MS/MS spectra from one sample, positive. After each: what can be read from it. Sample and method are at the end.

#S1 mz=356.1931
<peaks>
70.0651 = 1000 [C4H8N+]
72.0807 = 251 [C4H10N+]
110.0713 = 204 [C5H8N3+]
156.0770 = 181 [C6H10N3O2+]
129.1023 = 154 [C6H13N2O+]
120.0807 = 125 [C8H10N+]
155.1180 = 95 [C8H15N2O+]
71.0684 = 86
129.0660 = 74 [C5H9N2O2+]
86.0964 = 68 [C5H12N+]
165.0549 = 68 [C9H9O3+ (C6H17N5O2 lost)]
136.0759 = 58 [C8H10NO+]
183.1134 = 51 [C9H15N2O2+ (C6H11N3O3 lost)]
84.0807 = 50 [C5H10N+]
101.0711 = 46 [C4H9N2O+]
127.0865 = 46 [C6H11N2O+]
155.0814 = 43 [C7H11N2O2+]
123.0443 = 42 [C7H7O2+]
</peaks>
Tentative composition C15H26N5O5+. Another ion of the same compound would help confirm this. Confidence 0.53. Eluted at 1.7 min.

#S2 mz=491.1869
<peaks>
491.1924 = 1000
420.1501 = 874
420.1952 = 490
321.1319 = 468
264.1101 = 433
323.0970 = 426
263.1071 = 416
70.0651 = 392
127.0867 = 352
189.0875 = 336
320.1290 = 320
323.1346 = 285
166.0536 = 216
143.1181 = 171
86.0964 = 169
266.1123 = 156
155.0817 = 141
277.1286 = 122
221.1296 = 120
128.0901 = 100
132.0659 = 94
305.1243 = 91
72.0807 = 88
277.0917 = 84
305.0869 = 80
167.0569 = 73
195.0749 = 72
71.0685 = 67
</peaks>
Small ions: 155.0817 C7H11N2O2+, 143.1181 C7H15N2O+, 132.0659 C5H10NO3+, 127.0867 C6H11N2O+, 86.0964 C5H12N+, 72.0807 C4H10N+, 70.0651 C4H8N+. Eluted at 1.7 min.

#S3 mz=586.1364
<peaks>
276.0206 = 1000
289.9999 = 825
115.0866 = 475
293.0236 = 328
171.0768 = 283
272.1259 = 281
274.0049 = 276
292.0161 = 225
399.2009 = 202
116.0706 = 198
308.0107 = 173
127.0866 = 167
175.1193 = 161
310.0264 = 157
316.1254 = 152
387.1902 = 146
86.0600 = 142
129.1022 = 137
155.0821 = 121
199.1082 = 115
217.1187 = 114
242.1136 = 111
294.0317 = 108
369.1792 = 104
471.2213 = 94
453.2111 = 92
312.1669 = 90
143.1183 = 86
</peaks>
Small ions: 171.0768 C7H11N2O3+, 155.0821 C7H11N2O2+, 143.1183 C7H15N2O+, 129.1022 C6H13N2O+, 127.0866 C6H11N2O+, 116.0706 C5H10NO2+, 115.0866 C5H11N2O+, 86.0600 C4H8NO+. Eluted at 1.7 min.

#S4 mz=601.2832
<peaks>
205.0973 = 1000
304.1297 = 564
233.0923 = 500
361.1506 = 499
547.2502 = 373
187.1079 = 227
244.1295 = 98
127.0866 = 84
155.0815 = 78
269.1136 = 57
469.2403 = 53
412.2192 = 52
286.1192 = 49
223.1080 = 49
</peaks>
Precursor loses 3 H2O to 547.2502. Small ions: 155.0815 C7H11N2O2+, 127.0866 C6H11N2O+. Eluted at 1.8 min.

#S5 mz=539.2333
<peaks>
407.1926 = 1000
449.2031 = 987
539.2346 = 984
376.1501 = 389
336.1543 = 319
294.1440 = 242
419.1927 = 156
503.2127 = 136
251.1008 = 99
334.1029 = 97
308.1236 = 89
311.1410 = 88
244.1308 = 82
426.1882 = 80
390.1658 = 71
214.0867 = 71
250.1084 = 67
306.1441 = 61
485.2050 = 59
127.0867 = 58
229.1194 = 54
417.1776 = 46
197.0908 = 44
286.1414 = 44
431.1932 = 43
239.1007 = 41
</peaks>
Precursor loses 2 H2O to 503.2127, C8H13NO5 to 336.1543. Small ions: 127.0867 C6H11N2O+. Eluted at 1.8 min.

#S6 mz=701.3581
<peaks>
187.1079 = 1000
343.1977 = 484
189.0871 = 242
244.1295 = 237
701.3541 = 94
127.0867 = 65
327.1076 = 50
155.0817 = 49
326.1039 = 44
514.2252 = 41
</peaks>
Small ions: 127.0867 C6H11N2O+. Ranked ion formulas (unconfirmed): C37H46FN8O5+ (100% of fragment height); C27H53N6O15+ (98% of fragment height). Eluted at 1.8 min.

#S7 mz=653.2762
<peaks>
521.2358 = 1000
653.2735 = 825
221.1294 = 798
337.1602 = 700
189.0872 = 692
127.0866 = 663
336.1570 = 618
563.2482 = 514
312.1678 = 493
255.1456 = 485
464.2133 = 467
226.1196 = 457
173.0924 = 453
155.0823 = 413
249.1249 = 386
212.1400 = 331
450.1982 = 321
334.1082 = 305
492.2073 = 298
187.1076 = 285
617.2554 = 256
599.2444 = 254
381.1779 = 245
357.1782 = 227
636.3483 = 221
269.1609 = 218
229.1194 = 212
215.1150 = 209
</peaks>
Precursor loses 2 H2O to 617.2554, 3 H2O to 599.2444. Small ions: 173.0924 C7H13N2O3+, 127.0866 C6H11N2O+. Eluted at 1.8 min.

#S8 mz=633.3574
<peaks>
143.1180 = 1000 [C7H15N2O+]
147.0765 = 680 [C5H11N2O3+]
171.1130 = 293 [C8H15N2O2+]
317.1824 = 247
242.1503 = 190 [C11H20N3O3+]
86.0964 = 86 [C5H12N+]
299.1721 = 49
</peaks>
Ion C26H49N8O10+, likely [2M+H]+ of C13H24N4O5; structure open. Another ion of the same compound would help confirm this. Confidence 0.81. Eluted at 1.8 min.

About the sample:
Organism: Burkholderia
Acquired on: Orbitrap ID-X
Study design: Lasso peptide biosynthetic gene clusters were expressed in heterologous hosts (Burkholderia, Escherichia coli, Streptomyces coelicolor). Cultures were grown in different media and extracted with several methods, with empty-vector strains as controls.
Sample: method: Orbitrap ID-X LC-MS/MS; medium: 2S4G; extract: butanol
Study: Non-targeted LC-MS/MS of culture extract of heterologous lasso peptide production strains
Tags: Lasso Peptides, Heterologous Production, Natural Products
